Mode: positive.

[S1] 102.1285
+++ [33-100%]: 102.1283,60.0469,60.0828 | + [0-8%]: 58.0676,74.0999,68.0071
Ion formula probably C6H16N+. Eluted at 3.5 min.

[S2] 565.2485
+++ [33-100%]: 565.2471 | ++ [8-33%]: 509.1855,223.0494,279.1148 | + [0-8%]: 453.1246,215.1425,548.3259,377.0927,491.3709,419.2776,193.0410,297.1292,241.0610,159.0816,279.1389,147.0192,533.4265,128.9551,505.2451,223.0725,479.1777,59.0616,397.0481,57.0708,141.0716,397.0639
Ion formula probably C29H43O7P2+. Eluted at 3.5 min.
Assigned peaks: m/z 215.1425 C15H19O+; m/z 223.0494 C4H17O6P2+; m/z 297.1292 C22H17O+; m/z 377.0927 C15H23O7P2+; m/z 453.1246 C21H27O7P2+; m/z 509.1855 C25H35O7P2+ loss of C4H8; m/z 565.2471 C29H43O7P2+ (precursor)

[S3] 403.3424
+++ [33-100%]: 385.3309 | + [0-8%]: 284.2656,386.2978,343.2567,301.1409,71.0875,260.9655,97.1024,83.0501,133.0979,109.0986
Likely formula C23H46O5 ([M+H]+, ion C23H47O5+). Class: Fatty Acyls. A better scan would help confirm this. Eluted at 3.5 min.
Chance of each structure for C23H46O5 [M+H]+: [3-hydroxy-2,2-bis(hydroxymethyl)propyl] octadecanoate, CCCCCCCCCCCCCCCCCC(=O)OCC(CO)(CO)CO (0.13); CC(CCC(C(=O)OCC(CO)(CO)CO)C(C)CC(C)(C)C)CC(C)(C)C (0.03); not listed (0.84)
Assigned peaks: m/z 385.3309 C23H45O4+ loss of H2O

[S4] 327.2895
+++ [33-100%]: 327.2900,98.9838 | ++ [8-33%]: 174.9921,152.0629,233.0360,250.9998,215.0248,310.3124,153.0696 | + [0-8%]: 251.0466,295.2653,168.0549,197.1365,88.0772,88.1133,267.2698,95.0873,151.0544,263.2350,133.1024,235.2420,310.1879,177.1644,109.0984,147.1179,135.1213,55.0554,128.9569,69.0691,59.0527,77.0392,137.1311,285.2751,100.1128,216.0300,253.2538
Low-mass fragments fit 100.1128 C6H14N+, 77.0392 C6H5+, 69.0691 C5H9+. Eluted at 3.6 min.

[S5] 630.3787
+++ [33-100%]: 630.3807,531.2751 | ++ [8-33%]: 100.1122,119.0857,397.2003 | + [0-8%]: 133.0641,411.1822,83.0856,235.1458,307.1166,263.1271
Low-mass fragments fit 119.0857 C9H11+, 100.1122 C6H14N+. Candidate ion formulas, none certain: C32H57NO9P+, score 0.20; C39H52NO6+, score 0.19. Eluted at 3.6 min.

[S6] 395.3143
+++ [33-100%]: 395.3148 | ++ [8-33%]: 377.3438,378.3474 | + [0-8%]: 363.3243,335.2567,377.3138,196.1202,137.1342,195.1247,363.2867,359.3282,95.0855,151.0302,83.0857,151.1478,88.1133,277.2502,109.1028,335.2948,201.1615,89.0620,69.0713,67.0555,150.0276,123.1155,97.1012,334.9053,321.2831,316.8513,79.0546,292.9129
Precursor loses CH4O to 363.2867. Low-mass fragments fit 151.1478 C11H19+, 95.0855 C7H11+, 83.0857 C6H11+. Eluted at 3.6 min.

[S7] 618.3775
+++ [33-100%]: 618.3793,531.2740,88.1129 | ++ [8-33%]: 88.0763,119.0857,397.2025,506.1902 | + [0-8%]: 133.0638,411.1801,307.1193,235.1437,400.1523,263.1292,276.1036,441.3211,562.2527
Low-mass fragments fit 119.0857 C9H11+, 88.1129 C5H14N+, 88.0763 C4H10NO+. Eluted at 3.6 min.

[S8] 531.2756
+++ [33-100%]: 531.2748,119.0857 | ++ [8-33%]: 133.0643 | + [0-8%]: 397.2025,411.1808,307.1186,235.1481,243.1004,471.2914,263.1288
Low-mass fragments fit 119.0857 C9H11+. Candidate ion formulas, none certain: C33H39O6+, score 0.30. Eluted at 3.6 min.

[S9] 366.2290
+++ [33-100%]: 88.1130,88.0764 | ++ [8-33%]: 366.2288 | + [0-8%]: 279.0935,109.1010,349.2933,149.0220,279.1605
Candidate ion formulas, none certain: C20H32NO5+, score 0.69. Under C20H32NO5+: main product ions: 88.1130 C5H14N+, 88.0764 C4H10NO+. Eluted at 3.6 min.

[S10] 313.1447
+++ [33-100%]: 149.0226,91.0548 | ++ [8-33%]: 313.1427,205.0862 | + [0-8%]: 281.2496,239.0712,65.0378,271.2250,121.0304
[M+H]+ of C19H20O4; probably Benzyl butyl phthalate, CCCCOC(=O)c1ccccc1C(=O)OCc1ccccc1 or a near isomer. Class: Benzene and substituted derivatives. Eluted at 3.5 min.
Chance of each structure for C19H20O4 [M+H]+: Benzyl butyl phthalate, CCCCOC(=O)c1ccccc1C(=O)OCc1ccccc1 (0.90); not listed (0.10)
Assigned peaks: m/z 65.0378 C5H5+; m/z 91.0548 C7H7+; m/z 149.0226 C8H5O3+; m/z 205.0862 C12H13O3+; m/z 239.0712 C15H11O3+ loss of C4H10O; m/z 313.1427 C19H21O4+ (precursor)

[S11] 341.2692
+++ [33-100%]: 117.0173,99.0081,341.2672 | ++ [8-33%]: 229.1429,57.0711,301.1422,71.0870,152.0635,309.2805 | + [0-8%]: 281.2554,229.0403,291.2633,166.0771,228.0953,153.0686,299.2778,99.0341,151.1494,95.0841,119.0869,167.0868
Likely Bis(2-ethylhexyl), CCCCC(CC)COC(=O)C=CC(=O)OCC(CC)CCCC (C20H36O4, [M+H]+). Class: Fatty Acyls. A better scan would help confirm this. Eluted at 3.5 min.
Chance of each structure for C20H36O4 [M+H]+: Bis(2-ethylhexyl), CCCCC(CC)COC(=O)C=CC(=O)OCC(CC)CCCC (0.74); not listed (0.26)
Assigned peaks: m/z 99.0081 C4H3O3+; m/z 117.0173 C4H5O4+; m/z 229.1429 C12H21O4+ (piece *OC(=O)C=CC(=O)OCC(CC)CCCC); m/z 341.2672 C20H37O4+ (precursor)

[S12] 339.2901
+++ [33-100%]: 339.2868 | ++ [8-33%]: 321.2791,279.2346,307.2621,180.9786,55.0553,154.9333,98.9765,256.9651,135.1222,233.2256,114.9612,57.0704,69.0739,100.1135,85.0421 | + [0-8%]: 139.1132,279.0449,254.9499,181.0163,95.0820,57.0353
Ion formula probably C21H39O3+. Eluted at 3.5 min.

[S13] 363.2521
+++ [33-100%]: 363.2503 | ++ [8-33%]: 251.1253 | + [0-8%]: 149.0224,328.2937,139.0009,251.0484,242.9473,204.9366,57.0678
[M+Na]+ of C20H36O4; best candidate, uncertain: Bis(2-ethylhexyl), CCCCC(CC)COC(=O)C=CC(=O)OCC(CC)CCCC. Class: Fatty Acyls. Eluted at 3.5 min.
Chance of each structure for C20H36O4 [M+Na]+: Bis(2-ethylhexyl), CCCCC(CC)COC(=O)C=CC(=O)OCC(CC)CCCC (0.66); 2-Butenedioic acid (2Z)-, dioctyl ester, CCCCCCCCOC(=O)C=CC(=O)OCCCCCCCC (0.11); bis(6-methylheptyl) (Z)-but-2-enedioate, CC(C)CCCCCOC(=O)C=CC(=O)OCCCCCC(C)C (0.08); not listed (0.15)
Assigned peaks: m/z 139.0009 C4H4NaO4+; m/z 251.1253 C12H20NaO4+; m/z 363.2503 C20H36NaO4+ (precursor)

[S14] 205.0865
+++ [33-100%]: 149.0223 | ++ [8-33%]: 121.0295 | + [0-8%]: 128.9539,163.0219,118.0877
[M+H-H2O]+ of C12H14O4; probably Monobutyl phthalate, CCCCOC(=O)c1ccccc1C(=O)O or a near isomer. Class: Benzene and substituted derivatives. Eluted at 3.6 min.
Chance of each structure for C12H14O4 [M+H-H2O]+: Monobutyl phthalate, CCCCOC(=O)c1ccccc1C(=O)O (0.40); not listed (0.60)
Assigned peaks: m/z 121.0295 C7H5O2+ loss of C5H8O; m/z 149.0223 C8H5O3+ loss of C4H8

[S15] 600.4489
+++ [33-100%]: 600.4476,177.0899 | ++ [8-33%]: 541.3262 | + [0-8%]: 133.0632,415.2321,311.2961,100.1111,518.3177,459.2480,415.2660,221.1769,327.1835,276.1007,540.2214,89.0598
Candidate ion formulas, none certain: C33H62NO8+, score 0.27. Eluted at 3.5 min.

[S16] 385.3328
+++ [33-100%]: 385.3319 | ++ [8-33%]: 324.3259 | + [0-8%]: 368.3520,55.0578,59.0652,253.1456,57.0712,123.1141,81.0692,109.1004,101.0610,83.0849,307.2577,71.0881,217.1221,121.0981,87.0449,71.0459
Ion formula probably C23H45O4+. Another ion of the same compound would help confirm this. Eluted at 3.5 min.

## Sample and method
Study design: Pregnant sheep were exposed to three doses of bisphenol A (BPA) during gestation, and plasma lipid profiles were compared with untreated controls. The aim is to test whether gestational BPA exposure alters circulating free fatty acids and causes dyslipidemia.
Run details: run type: pooled QC
Dataset: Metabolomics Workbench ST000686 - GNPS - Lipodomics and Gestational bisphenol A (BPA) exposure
